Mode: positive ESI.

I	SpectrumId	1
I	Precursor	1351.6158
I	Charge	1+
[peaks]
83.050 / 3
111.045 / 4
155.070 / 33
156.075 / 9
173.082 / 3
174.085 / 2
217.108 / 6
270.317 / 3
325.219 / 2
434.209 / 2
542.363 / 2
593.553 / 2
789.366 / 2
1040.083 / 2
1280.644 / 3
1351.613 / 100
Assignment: Best ion formula, uncertain: C63H99O31+. Estimated probability 0.54. Retention time: 360 s.
Assigned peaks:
- 83.050 C5H7O+
- 111.045 C6H7O2+
- 217.108 C10H17O5+
- 325.219 C22H29O2+
- 1351.613 precursor
Ranked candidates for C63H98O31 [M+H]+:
- CC(=O)OC1C(C)OC(OC(=O)C23CCC(C)(C)CC2C2=CCC4C5(C)CC(O)C(OC6OC(CO)C(O)C(O)C6O)C(C)(C(=O)O)C5CCC4(C)C2(CO)CC3)C(OC2OC(C)C(OC3OCC(OC4OC(CO)C(O)C(O)C4O)C(O)C3O)C(O)C2O)C1OC(C)=O: 14%
- CC(=O)OC1C(C)OC(OC(=O)C23CCC(C)(C)CC2C2=CCC4C5(C)CC(O)C(OC6OC(CO)C(O)C(O)C6OC6OC(CO)C(O)C(O)C6O)C(C)(C(=O)O)C5CCC4(C)C2(CO)CC3)C(OC2OC(C)C(OC3OCC(O)C(O)C3O)C(O)C2O)C1OC(C)=O: 5%
- other: 81%

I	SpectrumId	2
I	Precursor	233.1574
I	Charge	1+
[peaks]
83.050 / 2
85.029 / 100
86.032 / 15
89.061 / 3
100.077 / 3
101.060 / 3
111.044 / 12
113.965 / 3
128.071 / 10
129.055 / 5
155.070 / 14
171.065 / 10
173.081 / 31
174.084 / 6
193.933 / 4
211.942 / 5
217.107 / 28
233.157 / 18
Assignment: Composition C11H22NO4+; not identified further. Class: Fatty Acyls. What was isolated is the M+1 isotope of that ion. Estimated probability 0.98. Retention time: 45 s.

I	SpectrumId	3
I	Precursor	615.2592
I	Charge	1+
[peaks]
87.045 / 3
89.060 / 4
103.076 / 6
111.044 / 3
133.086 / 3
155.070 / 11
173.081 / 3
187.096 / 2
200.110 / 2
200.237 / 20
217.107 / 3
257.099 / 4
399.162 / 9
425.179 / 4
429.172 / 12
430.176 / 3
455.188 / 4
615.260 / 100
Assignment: Ion C27H44NaO14+, likely [M+Na]+ of C27H44O14; structure open. Another ion of the same compound would help confirm this. Estimated probability 0.72. Retention time: 281 s.
Assigned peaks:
- 87.045 C4H7O2+
- 89.060 C4H9O2+
- 103.076 C5H11O2+
- 111.044 C6H7O2+
- 133.086 C6H13O3+
- 399.162 C17H28NaO9+
- 429.172 C18H30NaO10+
- 455.188 C20H32NaO10+
- 615.260 precursor

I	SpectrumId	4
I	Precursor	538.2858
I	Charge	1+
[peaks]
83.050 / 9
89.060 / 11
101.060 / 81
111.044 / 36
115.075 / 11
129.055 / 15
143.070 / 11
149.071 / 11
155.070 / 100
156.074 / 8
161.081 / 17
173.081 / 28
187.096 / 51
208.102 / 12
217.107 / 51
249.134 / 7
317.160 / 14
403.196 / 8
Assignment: Best ion formula, uncertain: C24H44NO12+. Estimated probability 0.60. Retention time: 306 s.
Assigned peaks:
- 83.050 C5H7O+
- 89.060 C4H9O2+
- 101.060 C5H9O2+
- 111.044 C6H7O2+
- 115.075 C6H11O2+
- 129.055 C6H9O3+
- 143.070 C7H11O3+
- 161.081 C7H13O4+
- 187.096 C9H15O4+
- 217.107 C10H17O5+
- 249.134 C11H21O6+
- 317.160 C15H25O7+
- 403.196 C19H31O9+

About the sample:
Sample origin: Homo sapiens
Instrument: Q Exactive
Preparation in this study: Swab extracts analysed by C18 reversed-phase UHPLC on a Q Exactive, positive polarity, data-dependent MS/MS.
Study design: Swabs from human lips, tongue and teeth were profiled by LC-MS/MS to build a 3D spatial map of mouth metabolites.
Material: mouth swab
Method: C18 RP-UHPLC, Q Exactive, positive mode
Title: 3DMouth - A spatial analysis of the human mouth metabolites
Tags: Human, Swab, Mouth, Teeth
Repository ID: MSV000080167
